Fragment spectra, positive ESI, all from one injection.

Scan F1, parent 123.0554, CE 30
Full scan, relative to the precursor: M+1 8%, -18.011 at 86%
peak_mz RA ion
123.055 1.000 precursor
80.050 0.191 C5H6N+
96.045 0.063 C5H6NO+
106.029 0.018 C6H4NO+
78.034 0.009 C5H4N+
What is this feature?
Tentatively Nicotinamide, NC(=O)c1cccnc1 (C6H6N2O, [M+H]+). (p = 0.65). tR 12.1 min.
Ranked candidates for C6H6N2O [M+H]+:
Nicotinamide, NC(=O)c1cccnc1, p=0.65
other, p=0.35

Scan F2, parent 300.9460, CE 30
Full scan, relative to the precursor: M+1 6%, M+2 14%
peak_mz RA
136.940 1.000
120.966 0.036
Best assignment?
Probably not a sample metabolite as such: salt cluster ion, C6H9O6Na2K2+. (p = 0.97). tR 12.1 min.

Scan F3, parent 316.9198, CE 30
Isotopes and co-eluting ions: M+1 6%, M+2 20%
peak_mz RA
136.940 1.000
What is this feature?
Reads as inorganic or metal-containing ion. (p = 0.80). tR 12.1 min.

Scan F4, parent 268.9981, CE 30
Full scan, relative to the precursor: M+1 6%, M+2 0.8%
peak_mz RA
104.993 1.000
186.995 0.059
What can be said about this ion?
Probably not a sample metabolite as such: salt cluster ion, C6H9O6Na4+. (p = 0.97). tR 12.1 min.

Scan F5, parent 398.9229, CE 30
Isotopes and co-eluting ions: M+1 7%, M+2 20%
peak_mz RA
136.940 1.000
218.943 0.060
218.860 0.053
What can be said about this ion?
Reads as inorganic or metal-containing ion. (p = 0.80). tR 12.1 min.

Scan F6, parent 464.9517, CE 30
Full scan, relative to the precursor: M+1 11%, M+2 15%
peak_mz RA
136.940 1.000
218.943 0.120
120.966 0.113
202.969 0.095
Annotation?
Reads as inorganic or metal-containing ion. (p = 0.80). tR 12.1 min.

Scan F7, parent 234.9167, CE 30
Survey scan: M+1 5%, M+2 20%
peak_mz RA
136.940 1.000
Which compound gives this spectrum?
Probably not a sample metabolite as such: salt cluster ion, C2H6O6PK2+. A better scan would help confirm this. (p = 0.95). tR 12.1 min.

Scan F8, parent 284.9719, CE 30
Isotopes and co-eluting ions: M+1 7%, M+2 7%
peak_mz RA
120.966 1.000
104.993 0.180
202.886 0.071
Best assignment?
Reads as inorganic or metal-containing ion. (p = 0.65). tR 12.1 min.

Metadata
Organism or sample type: Mus musculus
Instrument: Thermo Q Exactive HF-X Orbitrap
Genotype: hepatic Pptc7 knockout
Method: HILIC positive mode
Treatment: fasting 18 h
Extract: acetonitrile/methanol/water 4/4/2
Material: Liver
Study: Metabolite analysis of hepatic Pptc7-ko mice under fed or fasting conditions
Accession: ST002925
